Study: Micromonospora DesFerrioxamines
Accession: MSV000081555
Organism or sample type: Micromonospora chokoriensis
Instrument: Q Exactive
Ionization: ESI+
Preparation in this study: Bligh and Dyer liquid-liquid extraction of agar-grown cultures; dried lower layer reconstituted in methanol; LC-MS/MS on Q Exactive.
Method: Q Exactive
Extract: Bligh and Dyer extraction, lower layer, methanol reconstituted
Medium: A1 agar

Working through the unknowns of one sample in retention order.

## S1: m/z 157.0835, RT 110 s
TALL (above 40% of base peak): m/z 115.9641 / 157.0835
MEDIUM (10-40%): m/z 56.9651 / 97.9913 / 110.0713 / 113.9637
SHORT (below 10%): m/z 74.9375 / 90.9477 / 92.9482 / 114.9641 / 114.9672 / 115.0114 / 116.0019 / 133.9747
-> Low-mass fragments fit 110.0713 C5H8N3+. Often a marker: 110.0713 (histidine immonium); isomers are possible.

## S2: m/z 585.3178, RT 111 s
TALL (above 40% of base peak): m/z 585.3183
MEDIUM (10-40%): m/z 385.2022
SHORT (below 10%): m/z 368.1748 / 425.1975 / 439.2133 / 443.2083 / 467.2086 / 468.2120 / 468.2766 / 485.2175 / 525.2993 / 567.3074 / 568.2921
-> Neutral losses: NH3 to 568.2921, H2O to 567.3074.

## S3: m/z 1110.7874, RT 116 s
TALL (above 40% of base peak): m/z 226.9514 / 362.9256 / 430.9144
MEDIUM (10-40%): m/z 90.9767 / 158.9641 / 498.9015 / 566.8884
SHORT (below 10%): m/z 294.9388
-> Reads as salt cluster ion (C16H12O28F6Na15+).

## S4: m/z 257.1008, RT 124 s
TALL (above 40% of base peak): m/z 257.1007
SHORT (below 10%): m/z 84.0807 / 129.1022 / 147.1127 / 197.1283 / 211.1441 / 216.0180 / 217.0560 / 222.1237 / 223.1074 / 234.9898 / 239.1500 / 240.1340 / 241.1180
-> Low-mass fragments fit 147.1127 C6H15N2O2+, 84.0807 C5H10N+. Often a marker: 84.0807 (lysine or pipecolate immonium); isomers are possible.

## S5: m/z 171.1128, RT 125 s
TALL (above 40% of base peak): m/z 171.1126 [precursor]
MEDIUM (10-40%): m/z 130.9664 / 153.1022 [C8H13N2O+ (loss of H2O)]
SHORT (below 10%): m/z 71.9519 / 99.0916 [C5H11N2+ (loss of C3H4O2)] / 107.9504 / 112.0757 [C6H10NO+ (loss of C2H5NO)] / 112.9667 / 112.9783 / 125.1073 [C7H13N2+ (loss of CH2O2)] / 126.0913 [C7H12NO+ (loss of CH3NO)] / 128.9507 / 139.0726 / 148.9770
-> C8H15N2O2+; most likely C8H14N2O2 as [M+H]+. No structure assigned.

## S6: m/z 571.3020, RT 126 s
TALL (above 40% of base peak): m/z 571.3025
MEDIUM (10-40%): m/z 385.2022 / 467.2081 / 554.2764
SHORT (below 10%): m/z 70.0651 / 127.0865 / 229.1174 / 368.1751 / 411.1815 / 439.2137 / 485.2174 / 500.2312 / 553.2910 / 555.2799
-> Neutral losses: NH3 to 554.2764. Tentative formulas, best first: C32H39N6O4+ 0.60. Assuming C32H39N6O4+: fragment formulas: 554.2764 C32H36N5O4+, 553.2910 C32H37N6O3+, 485.2174 C28H29N4O4+, 467.2081 C28H27N4O3+, 439.2137 C27H27N4O2+, 411.1815 C25H23N4O2+, 385.2022 C24H25N4O+, 368.1751 C24H22N3O+, 229.1174 C10H17N2O4+, 127.0865 C6H11N2O+, 70.0651 C4H8N+.

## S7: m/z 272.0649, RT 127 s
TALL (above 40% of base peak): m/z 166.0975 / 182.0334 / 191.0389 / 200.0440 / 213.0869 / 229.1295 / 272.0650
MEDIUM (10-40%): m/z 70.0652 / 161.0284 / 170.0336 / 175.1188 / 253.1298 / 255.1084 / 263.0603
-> Low-mass fragments fit 70.0652 C4H8N+. Often a marker: 70.0652 (proline immonium); isomers are possible.

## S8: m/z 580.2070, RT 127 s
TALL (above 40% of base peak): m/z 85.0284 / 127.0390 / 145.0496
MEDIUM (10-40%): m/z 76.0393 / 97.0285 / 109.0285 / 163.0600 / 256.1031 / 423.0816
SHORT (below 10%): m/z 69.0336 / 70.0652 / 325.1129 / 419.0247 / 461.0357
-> Neutral losses: C12H20O10 to 256.1031. Low-mass fragments fit 163.0600 C6H11O5+, 145.0496 C6H9O4+, 127.0390 C6H7O3+, 109.0285 C6H5O2+, 97.0285 C5H5O2+, 85.0284 C4H5O2+, 76.0393 C2H6NO2+, 69.0336 C4H5O+. Often a marker: 163.0600 (hexose oxonium); isomers are possible.

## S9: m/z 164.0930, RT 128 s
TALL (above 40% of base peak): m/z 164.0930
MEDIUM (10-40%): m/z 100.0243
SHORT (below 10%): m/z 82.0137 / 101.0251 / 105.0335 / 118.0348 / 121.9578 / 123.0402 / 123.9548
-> Tentative composition C7H10N5+. The call may need more than this one scan.

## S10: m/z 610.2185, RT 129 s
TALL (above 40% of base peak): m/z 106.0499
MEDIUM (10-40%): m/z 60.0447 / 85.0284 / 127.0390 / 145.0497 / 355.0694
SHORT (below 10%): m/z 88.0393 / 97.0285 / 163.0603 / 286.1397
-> Low-mass fragments fit 145.0497 C6H9O4+, 127.0390 C6H7O3+, 106.0499 C3H8NO3+, 97.0285 C5H5O2+, 88.0393 C3H6NO2+, 85.0284 C4H5O2+, 60.0447 C2H6NO+.

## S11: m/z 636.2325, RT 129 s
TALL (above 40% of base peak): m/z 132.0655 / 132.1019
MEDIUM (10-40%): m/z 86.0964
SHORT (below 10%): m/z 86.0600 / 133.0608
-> Low-mass fragments fit 132.1019 C6H14NO2+, 132.0655 C5H10NO3+, 86.0964 C5H12N+, 86.0600 C4H8NO+. Often a marker: 86.0964 (leucine or isoleucine immonium); isomers are possible.

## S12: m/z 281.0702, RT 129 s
TALL (above 40% of base peak): m/z 122.0713 [C6H8N3+] / 123.0791 [C6H9N3+•] / 236.0892
MEDIUM (10-40%): m/z 84.0806 [C5H10N+] / 136.0619 / 150.0775 / 165.0771 [C7H9N4O+] / 191.0385 [C8H7N4S+ (loss of C3H6O3)] / 208.0649 / 221.0185 / 239.0888 / 262.1281
SHORT (below 10%): m/z 244.1175 / 272.0653
-> C11H13N4O3S+; most likely C11H12N4O3S as [M+H]+. No structure assigned.

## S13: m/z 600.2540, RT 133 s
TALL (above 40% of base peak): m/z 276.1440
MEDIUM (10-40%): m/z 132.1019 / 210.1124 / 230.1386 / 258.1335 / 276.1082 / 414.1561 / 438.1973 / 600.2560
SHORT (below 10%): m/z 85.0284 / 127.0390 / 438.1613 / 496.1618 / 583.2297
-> Low-mass fragments fit 132.1019 C6H14NO2+, 127.0390 C6H7O3+, 85.0284 C4H5O2+.

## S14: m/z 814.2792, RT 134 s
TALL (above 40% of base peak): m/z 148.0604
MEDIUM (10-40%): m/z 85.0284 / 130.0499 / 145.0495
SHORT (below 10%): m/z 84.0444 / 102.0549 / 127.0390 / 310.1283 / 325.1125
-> Low-mass fragments fit 148.0604 C5H10NO4+, 145.0495 C6H9O4+, 130.0499 C5H8NO3+, 127.0390 C6H7O3+, 102.0549 C4H8NO2+, 85.0284 C4H5O2+, 84.0444 C4H6NO+.

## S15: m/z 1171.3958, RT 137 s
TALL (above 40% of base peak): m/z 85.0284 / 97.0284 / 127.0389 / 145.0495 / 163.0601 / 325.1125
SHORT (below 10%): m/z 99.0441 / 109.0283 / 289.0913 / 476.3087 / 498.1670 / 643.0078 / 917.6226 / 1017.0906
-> Low-mass fragments fit 163.0601 C6H11O5+, 145.0495 C6H9O4+, 127.0389 C6H7O3+, 97.0284 C5H5O2+, 85.0284 C4H5O2+. Often a marker: 163.0601 (hexose oxonium); isomers are possible.
